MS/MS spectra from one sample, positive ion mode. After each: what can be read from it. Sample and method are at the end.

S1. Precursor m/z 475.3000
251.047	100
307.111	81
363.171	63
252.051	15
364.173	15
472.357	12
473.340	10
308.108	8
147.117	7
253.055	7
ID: Ion C28H44O4P+, likely [M+H]+ of C28H43O4P; structure open. Retention time: 458 s.

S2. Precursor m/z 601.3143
601.315	100
315.097	52
259.035	20
527.241	19	C24H41NaO9P+ loss of C4H10O
179.067	18	C8H12NaO3+
499.246	18
545.252	15
471.177	12	C20H33NaO9P+ loss of C8H18O
316.101	6
501.261	6
ID: Ion C28H51NaO10P+, likely [M+Na]+ of C28H51O10P; structure open. This scan alone may not settle the call. Retention time: 467 s.

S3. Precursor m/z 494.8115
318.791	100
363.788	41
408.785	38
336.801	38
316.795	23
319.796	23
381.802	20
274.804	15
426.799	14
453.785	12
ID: Reads as inorganic or metal-containing ion. Retention time: 641 s.

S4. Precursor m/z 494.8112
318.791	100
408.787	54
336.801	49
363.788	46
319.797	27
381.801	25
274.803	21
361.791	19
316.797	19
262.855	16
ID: Reads as inorganic or metal-containing ion. Retention time: 610 s.

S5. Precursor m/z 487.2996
375.173	100	C21H28O4P+ loss of C8H16
319.109	91	C17H20O4P+ loss of C12H24
485.346	57
263.046	39
376.175	32
431.235	16	C25H36O4P+ loss of C4H8
320.115	15
217.117	9
432.243	8
211.091	6
ID: [M+H]+ of C29H43O4P; best candidate, uncertain: CC(C)(C)c1cc2c(c(C(C)(C)C)c1)OP(=O)(O)Oc1c(cc(C(C)(C)C)cc1C(C)(C)C)C2. Retention time: 446 s.
Structure candidates for C29H43O4P [M+H]+, most likely first: 56% CC(C)(C)c1cc2c(c(C(C)(C)C)c1)OP(=O)(O)Oc1c(cc(C(C)(C)C)cc1C(C)(C)C)C2 | 44% none of these

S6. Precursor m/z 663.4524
495.265	100	C30H40O4P+ loss of C12H24
551.332	73
607.392	46	C38H56O4P+ loss of C4H8
439.204	40	C26H32O4P+
663.461	34
496.273	28
389.249	26
467.309	25
447.294	24	C27H44O3P+
552.336	24
ID: Likely Tris(2,4-di-tert-butylphenyl)phosphate, CC(C)(C)c1ccc(OP(=O)(Oc2ccc(C(C)(C)C)cc2C(C)(C)C)Oc2ccc(C(C)(C)C)cc2C(C)(C)C)c(C(C)(C)C)c1 (C42H63O4P, [M+H]+). Retention time: 673 s.
Structure candidates for C42H63O4P [M+H]+, most likely first: 79% Tris(2,4-di-tert-butylphenyl)phosphate, CC(C)(C)c1ccc(OP(=O)(Oc2ccc(C(C)(C)C)cc2C(C)(C)C)Oc2ccc(C(C)(C)C)cc2C(C)(C)C)c(C(C)(C)C)c1 | 21% none of these

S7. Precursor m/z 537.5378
282.278	100	C18H36NO+
281.295	18	C18H37N2+
283.283	16
299.305	16	C18H39N2O+
318.792	12
408.788	9
363.787	7
381.800	5
ID: Tentatively N-[2-(hexadecanoylamino)ethyl]hexadecanamide, CCCCCCCCCCCCCCCC(=O)NCCNC(=O)CCCCCCCCCCCCCCC or a related isomer (C34H68N2O2, [M+H]+). Class: Fatty Acyls. Retention time: 669 s.
Structure candidates for C34H68N2O2 [M+H]+, most likely first: 66% N-[2-(hexadecanoylamino)ethyl]hexadecanamide, CCCCCCCCCCCCCCCC(=O)NCCNC(=O)CCCCCCCCCCCCCCC | 34% none of these

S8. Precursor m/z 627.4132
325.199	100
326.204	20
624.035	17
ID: Best ion formula, uncertain: C32H60NaO10+. Another ion of the same compound would help confirm this. Retention time: 422 s.

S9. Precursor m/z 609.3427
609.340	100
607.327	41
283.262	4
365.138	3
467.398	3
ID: Reads as siloxane background ion. This scan alone may not settle the call. Retention time: 549 s.

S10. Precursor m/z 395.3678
145.100	100	C11H13+
159.116	96	C12H15+
395.366	81	precursor
147.116	66	C11H15+
133.100	44	C10H13+
105.068	40	C8H9+
157.101	36	C12H13+
173.132	33	C13H17+
109.099	32	C8H13+
131.083	24	C10H11+
ID: Ion C29H47+, likely [M+H-2H2O]+ of C29H50O2; structure open. Class: Steroids and steroid derivatives. Retention time: 533 s.

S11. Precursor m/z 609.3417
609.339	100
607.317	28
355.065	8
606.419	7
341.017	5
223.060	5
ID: Reads as siloxane background ion. This scan alone may not settle the call. Retention time: 523 s.

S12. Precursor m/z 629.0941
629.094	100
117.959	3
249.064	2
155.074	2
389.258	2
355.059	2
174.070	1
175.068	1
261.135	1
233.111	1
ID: Reads as siloxane background ion. This scan alone may not settle the call. Retention time: 633 s.

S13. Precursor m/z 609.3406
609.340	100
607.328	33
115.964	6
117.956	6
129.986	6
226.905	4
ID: Best ion formula, uncertain: C34H50NaO8+. This scan alone may not settle the call. Retention time: 665 s.

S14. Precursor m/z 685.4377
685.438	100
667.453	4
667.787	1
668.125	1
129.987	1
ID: Best ion formula, uncertain: C42H63NaO4P+. Another ion of the same compound would help confirm this. Retention time: 672 s.

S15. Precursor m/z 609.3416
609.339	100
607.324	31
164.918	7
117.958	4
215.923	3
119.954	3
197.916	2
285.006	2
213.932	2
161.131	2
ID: Best ion formula, uncertain: C34H50NaO8+. This scan alone may not settle the call. Retention time: 605 s.

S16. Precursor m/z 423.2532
180.989	100	C4H6O6P+
162.979	36	C4H4O5P+
134.984	23	C3H4O4P+
152.994	20	C3H6O5P+
199.000	5
181.993	5
237.053	4	C8H14O6P+ loss of C12H26O
ID: [M+H]+ of C20H39O7P; best candidate, uncertain: dibutyl 2-dibutoxyphosphorylbutanedioate, CCCCOC(=O)CC(C(=O)OCCCC)P(=O)(OCCCC)OCCCC. Class: Organic phosphonic acids and derivatives. Retention time: 422 s.
Structure candidates for C20H39O7P [M+H]+, most likely first: 64% dibutyl 2-dibutoxyphosphorylbutanedioate, CCCCOC(=O)CC(C(=O)OCCCC)P(=O)(OCCCC)OCCCC | 36% none of these

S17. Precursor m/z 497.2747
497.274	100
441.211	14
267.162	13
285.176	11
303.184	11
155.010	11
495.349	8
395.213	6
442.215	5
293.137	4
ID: The ion is C24H42NaO9+. Another ion of the same compound would help confirm this. Retention time: 436 s.

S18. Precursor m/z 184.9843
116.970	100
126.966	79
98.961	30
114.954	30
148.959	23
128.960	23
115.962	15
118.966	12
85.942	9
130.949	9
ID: Reads as inorganic or metal-containing ion. Retention time: 660 s.

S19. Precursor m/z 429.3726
429.371	100	precursor
411.364	25	C29H47O+ loss of H2O
175.111	15	C12H15O+
159.115	11	C12H15+
412.364	11
393.350	11	C29H45+ loss of 2 H2O
157.099	11	C12H13+
95.084	9	C7H11+
147.115	8	C11H15+
107.085	8	C8H11+
ID: Tentatively CCC(CCC(C)C1CCC2C3C(=O)C=C4CC(O)CCC4(C)C3CCC12C)C(C)C or a related isomer (C29H48O2, [M+H]+). Class: Steroids and steroid derivatives. Retention time: 544 s.
Structure candidates for C29H48O2 [M+H]+, most likely first: 24% CCC(CCC(C)C1CCC2C3C(=O)C=C4CC(O)CCC4(C)C3CCC12C)C(C)C | 10% 6alpha-hydroxystigmast-4-en-3-one, CCC(CCC(C)C1CCC2C3CC(O)C4=CC(=O)CCC4(C)C3CCC12C)C(C)C | 5% CCC(CCC(C)C1CCC2C3C(C=O)=C4CC(O)CCC4(C)C3CCC12C)C(C)C | 61% none of these

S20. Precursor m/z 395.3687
159.116	100	C12H15+
145.100	95	C11H13+
395.368	65	precursor
133.101	57	C10H13+
147.115	44	C11H15+
173.133	38	C13H17+
95.085	34	C7H11+
161.131	33	C12H17+
107.084	28	C8H11+
131.084	26	C10H11+
ID: Best ion formula, uncertain: C29H47+. Class: Steroids and steroid derivatives. Retention time: 438 s.
Structure candidates, most likely first: 19% Ikshusterol, CCC(CCC(C)C1CCC2C3C(O)C=C4CC(O)CCC4(C)C3CCC12C)C(C)C as [M+H-2H2O]+ | 4% Stigmast-4-ene-3,6-diol, CCC(CCC(C)C1CCC2C3CC(O)C4=CC(O)CCC4(C)C3CCC12C)C(C)C as [M+H-2H2O]+ | 4% CCC(CCC(C)C1CCC2C3C=CC4=CC=CCC4(C)C3CCC12C)C(C)C as [M+H]+ | 73% none of these

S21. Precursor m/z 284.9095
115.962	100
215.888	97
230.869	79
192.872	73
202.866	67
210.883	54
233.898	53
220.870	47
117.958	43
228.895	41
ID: Reads as inorganic or metal-containing ion. Retention time: 628 s.

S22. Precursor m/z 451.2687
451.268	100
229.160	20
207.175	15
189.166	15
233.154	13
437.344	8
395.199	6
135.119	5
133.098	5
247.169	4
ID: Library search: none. No confident formula. Losses from the precursor: C4H8 to 395.199. Retention time: 431 s.

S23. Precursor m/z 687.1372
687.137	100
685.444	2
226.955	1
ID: Reads as inorganic or metal-containing ion. This scan alone may not settle the call. Retention time: 692 s.

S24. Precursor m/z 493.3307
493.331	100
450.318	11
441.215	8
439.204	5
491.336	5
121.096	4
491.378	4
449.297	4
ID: Best ion formula, uncertain: C30H46NaO4+. Another ion of the same compound would help confirm this. Retention time: 455 s.

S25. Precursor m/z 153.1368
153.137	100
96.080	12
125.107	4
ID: The ion is C7H18N2Na+. This scan alone may not settle the call. Retention time: 710 s.

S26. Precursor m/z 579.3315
262.994	100
180.989	61	C4H6O6P+
235.000	29
244.985	24	C8H6O7P+
216.989	18	C7H6O6P+
319.058	12
219.005	10
237.052	10
263.999	9
162.978	7	C4H4O5P+
ID: Best ion formula, uncertain: C28H52O10P+. This scan alone may not settle the call. Retention time: 469 s.
Structure candidates for C28H51O10P [M+H]+, most likely first: 10% CCCCOC(=O)CC(C(=O)OCCCC)P(=O)(OCCCC)C(CC(=O)OCCCC)C(=O)OCCCC (in silico) | 90% none of these

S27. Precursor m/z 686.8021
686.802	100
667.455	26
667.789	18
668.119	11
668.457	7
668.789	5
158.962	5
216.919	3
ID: Reads as inorganic or metal-containing ion. This scan alone may not settle the call. Retention time: 679 s.

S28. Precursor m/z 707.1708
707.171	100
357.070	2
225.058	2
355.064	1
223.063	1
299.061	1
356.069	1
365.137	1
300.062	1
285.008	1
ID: Reads as siloxane background ion. This scan alone may not settle the call. Retention time: 552 s.

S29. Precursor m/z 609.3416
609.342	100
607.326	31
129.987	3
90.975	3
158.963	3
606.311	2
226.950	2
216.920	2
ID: Best ion formula, uncertain: C34H50NaO8+. This scan alone may not settle the call. Retention time: 690 s.

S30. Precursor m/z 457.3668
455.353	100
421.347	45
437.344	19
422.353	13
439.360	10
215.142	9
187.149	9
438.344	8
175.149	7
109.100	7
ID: Best ion formula, uncertain: C30H49O3+. This scan alone may not settle the call. Retention time: 458 s.

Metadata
Species: Homo sapiens
Acquired on: maXis
Treatment: before probiotic supplement
Clinical group: pregnant
Method: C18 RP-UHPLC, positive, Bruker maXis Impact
Material: rectal swab
Study: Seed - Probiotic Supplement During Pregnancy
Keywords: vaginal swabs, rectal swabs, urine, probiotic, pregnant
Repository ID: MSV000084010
